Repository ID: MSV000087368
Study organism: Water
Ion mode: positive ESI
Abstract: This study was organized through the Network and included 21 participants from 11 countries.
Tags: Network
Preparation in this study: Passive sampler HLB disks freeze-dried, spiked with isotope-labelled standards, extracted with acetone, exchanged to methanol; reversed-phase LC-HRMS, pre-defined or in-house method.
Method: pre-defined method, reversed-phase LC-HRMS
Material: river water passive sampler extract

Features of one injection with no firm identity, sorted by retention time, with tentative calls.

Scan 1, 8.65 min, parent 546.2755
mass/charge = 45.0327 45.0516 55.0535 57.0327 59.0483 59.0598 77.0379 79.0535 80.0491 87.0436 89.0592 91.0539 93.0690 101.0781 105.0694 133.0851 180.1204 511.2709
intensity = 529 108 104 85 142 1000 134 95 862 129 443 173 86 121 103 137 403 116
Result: Low-mass fragments fit 91.0539 C7H7+, 80.0491 C5H6N+. Commonly read as 91.0539 (benzyl or tropylium), though other structures fit.

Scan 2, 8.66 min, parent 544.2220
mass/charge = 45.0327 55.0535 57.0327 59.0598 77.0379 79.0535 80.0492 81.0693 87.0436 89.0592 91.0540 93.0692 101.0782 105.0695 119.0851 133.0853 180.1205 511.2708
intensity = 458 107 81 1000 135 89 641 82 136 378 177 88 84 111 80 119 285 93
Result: Low-mass fragments fit 91.0540 C7H7+, 80.0492 C5H6N+. Commonly read as 91.0540 (benzyl or tropylium), though other structures fit.

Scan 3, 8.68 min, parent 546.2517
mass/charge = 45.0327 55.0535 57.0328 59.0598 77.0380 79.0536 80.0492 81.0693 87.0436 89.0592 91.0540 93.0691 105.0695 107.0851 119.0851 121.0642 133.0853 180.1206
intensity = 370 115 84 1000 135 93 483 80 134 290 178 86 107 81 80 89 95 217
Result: Low-mass fragments fit 107.0851 C8H11+, 105.0695 C8H9+, 91.0540 C7H7+, 87.0436 C4H7O2+, 80.0492 C5H6N+. Commonly read as 91.0540 (benzyl or tropylium), though other structures fit.

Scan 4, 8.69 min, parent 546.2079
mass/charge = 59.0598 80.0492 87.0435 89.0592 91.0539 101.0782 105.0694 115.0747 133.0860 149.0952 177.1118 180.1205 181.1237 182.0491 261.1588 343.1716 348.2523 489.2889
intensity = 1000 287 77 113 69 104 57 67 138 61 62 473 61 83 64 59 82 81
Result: Low-mass fragments fit 91.0539 C7H7+, 80.0492 C5H6N+.

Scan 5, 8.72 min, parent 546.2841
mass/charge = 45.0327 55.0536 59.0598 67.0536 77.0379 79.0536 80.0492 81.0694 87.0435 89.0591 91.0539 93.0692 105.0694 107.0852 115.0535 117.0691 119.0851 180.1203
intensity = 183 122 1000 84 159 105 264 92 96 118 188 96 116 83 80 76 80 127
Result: Low-mass fragments fit 107.0852 C8H11+, 91.0539 C7H7+, 80.0492 C5H6N+. Commonly read as 91.0539 (benzyl or tropylium), though other structures fit.

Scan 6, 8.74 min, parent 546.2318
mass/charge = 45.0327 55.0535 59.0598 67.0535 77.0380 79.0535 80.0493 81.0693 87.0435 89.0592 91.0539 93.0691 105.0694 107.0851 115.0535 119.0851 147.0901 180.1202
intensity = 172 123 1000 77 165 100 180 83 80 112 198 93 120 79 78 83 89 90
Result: Low-mass fragments fit 91.0539 C7H7+, 80.0493 C5H6N+. Commonly read as 91.0539 (benzyl or tropylium), though other structures fit.

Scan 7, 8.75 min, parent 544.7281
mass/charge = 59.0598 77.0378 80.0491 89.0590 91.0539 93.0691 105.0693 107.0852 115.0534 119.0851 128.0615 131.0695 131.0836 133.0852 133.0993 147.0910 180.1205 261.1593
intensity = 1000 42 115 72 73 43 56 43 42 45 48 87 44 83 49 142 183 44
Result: Low-mass fragments fit 91.0539 C7H7+, 80.0491 C5H6N+.

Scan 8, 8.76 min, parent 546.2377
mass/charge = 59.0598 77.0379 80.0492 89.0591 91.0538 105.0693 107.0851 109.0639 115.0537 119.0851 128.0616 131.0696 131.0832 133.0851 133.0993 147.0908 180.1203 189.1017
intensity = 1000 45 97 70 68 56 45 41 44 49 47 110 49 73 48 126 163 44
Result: Low-mass fragments fit 91.0538 C7H7+, 80.0492 C5H6N+.

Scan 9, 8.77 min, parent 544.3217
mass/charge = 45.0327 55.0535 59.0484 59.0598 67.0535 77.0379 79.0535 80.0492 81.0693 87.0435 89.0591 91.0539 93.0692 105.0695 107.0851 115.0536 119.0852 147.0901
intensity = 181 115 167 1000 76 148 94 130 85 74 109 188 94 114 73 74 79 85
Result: Low-mass fragments fit 119.0852 C9H11+, 91.0539 C7H7+, 80.0492 C5H6N+. Commonly read as 91.0539 (benzyl or tropylium), though other structures fit.

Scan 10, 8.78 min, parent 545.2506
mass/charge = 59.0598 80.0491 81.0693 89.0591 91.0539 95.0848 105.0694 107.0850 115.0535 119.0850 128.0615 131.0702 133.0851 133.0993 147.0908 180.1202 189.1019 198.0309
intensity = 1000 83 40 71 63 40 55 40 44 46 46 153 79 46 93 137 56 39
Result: Low-mass fragments fit 131.0702 C6H11O3+, 91.0539 C7H7+.

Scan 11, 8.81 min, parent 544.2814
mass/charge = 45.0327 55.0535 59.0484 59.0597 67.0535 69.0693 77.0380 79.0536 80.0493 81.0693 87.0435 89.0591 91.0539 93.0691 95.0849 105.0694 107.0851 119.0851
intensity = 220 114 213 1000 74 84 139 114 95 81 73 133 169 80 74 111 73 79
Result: Low-mass fragments fit 91.0539 C7H7+, 80.0493 C5H6N+. Commonly read as 91.0539 (benzyl or tropylium), though other structures fit.

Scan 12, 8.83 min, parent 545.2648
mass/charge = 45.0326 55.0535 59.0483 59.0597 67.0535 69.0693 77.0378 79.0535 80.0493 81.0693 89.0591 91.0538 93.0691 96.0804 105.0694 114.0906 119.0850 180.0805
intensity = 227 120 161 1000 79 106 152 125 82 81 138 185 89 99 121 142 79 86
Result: Low-mass fragments fit 91.0538 C7H7+, 80.0493 C5H6N+. Commonly read as 91.0538 (benzyl or tropylium), though other structures fit.

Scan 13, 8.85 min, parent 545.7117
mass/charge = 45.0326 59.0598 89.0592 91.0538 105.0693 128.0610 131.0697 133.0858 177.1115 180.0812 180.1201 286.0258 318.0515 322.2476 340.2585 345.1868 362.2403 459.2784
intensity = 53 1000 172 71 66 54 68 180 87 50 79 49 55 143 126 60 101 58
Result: Low-mass fragments fit 91.0538 C7H7+.

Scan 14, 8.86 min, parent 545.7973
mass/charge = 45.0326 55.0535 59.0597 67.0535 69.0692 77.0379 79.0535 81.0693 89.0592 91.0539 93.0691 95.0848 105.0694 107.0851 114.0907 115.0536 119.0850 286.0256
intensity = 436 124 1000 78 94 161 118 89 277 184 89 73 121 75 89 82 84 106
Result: Low-mass fragments fit 107.0851 C8H11+, 91.0539 C7H7+. Commonly read as 91.0539 (benzyl or tropylium), though other structures fit.

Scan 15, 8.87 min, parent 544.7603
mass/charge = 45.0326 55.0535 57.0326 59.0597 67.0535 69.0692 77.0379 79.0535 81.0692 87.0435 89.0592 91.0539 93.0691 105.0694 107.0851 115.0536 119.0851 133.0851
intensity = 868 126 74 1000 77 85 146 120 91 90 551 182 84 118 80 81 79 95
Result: Low-mass fragments fit 91.0539 C7H7+. Commonly read as 91.0539 (benzyl or tropylium), though other structures fit.

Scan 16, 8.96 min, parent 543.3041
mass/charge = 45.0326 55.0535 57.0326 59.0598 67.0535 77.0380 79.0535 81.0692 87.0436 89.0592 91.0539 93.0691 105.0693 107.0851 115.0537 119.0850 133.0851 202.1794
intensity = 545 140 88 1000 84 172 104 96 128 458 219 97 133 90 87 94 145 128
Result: Low-mass fragments fit 91.0539 C7H7+. Commonly read as 91.0539 (benzyl or tropylium), though other structures fit.

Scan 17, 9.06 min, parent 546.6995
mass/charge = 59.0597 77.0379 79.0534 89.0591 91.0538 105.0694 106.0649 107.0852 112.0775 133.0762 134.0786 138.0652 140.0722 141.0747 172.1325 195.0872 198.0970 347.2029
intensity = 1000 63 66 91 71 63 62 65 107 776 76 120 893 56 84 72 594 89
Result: Low-mass fragments fit 107.0852 C8H11+, 106.0649 C7H8N+.

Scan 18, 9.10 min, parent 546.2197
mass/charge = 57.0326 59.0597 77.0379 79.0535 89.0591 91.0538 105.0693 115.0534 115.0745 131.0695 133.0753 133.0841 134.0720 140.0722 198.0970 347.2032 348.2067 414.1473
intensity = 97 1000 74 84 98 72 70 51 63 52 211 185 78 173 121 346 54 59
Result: Best ion formula, uncertain: C24H36NO13+. This spectrum alone may not be enough to confirm it. Some main peaks are unassigned, so the spectrum may be mixed.

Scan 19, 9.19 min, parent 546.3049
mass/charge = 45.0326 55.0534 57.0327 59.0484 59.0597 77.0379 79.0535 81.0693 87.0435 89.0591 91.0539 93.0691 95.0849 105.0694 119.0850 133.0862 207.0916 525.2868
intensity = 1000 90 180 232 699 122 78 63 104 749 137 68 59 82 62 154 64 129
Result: Low-mass fragments fit 91.0539 C7H7+.

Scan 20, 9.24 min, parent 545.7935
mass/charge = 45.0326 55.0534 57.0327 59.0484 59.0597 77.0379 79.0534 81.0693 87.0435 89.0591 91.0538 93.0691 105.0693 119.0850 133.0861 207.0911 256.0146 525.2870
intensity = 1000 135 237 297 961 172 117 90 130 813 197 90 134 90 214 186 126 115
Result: Low-mass fragments fit 91.0538 C7H7+. Commonly read as 91.0538 (benzyl or tropylium), though other structures fit.

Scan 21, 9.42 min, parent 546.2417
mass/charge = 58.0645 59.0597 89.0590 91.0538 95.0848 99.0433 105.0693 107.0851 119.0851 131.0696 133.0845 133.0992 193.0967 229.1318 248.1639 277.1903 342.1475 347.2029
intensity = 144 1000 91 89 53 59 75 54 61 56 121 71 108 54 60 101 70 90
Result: Low-mass fragments fit 107.0851 C8H11+, 91.0538 C7H7+.

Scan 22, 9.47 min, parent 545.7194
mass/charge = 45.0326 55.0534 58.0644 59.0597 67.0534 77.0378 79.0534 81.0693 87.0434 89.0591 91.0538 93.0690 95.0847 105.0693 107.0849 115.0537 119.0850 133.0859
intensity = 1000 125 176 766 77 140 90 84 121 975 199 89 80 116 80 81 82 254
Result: Low-mass fragments fit 91.0538 C7H7+. Commonly read as 91.0538 (benzyl or tropylium), though other structures fit.

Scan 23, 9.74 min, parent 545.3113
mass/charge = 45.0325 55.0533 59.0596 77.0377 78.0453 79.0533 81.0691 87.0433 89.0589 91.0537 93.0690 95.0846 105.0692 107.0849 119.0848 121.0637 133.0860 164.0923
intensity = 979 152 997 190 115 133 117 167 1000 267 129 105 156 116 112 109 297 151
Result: Low-mass fragments fit 164.0923 C6H14NO4+.

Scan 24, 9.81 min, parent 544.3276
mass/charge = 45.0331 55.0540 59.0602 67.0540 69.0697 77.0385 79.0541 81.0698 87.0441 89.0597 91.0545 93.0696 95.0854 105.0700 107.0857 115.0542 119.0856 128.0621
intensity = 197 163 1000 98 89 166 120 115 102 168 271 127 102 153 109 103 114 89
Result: Candidate ion formulas, none certain: C32H42N5O3+ (score 0.14, explains 100%). Low-mass fragments fit 119.0856 C9H11+, 115.0542 C9H7+, 107.0857 C8H11+, 105.0700 C8H9+, 95.0854 C7H11+, 93.0696 C7H9+, 91.0545 C7H7+, 89.0597 C4H9O2+, 87.0441 C4H7O2+, 81.0698 C6H9+, 79.0541 C6H7+, 77.0385 C6H5+, 69.0697 C5H9+, 67.0540 C5H7+, 59.0602 C2H7N2+, 55.0540 C4H7+, 45.0331 C2H5O+. Commonly read as 91.0545 (benzyl or tropylium), 89.0597 (polyethylene glycol unit), though other structures fit.

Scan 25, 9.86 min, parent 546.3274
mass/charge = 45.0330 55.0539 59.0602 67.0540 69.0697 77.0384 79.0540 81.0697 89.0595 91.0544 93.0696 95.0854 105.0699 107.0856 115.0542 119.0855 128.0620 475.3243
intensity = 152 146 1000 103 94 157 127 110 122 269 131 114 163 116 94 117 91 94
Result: Low-mass fragments fit 119.0855 C9H11+, 115.0542 C9H7+, 107.0856 C8H11+, 105.0699 C8H9+, 95.0854 C7H11+, 93.0696 C7H9+, 91.0544 C7H7+, 89.0595 C4H9O2+, 81.0697 C6H9+, 79.0540 C6H7+, 77.0384 C6H5+, 69.0697 C5H9+, 67.0540 C5H7+, 59.0602 C2H7N2+, 55.0539 C4H7+. Commonly read as 91.0544 (benzyl or tropylium), though other structures fit.
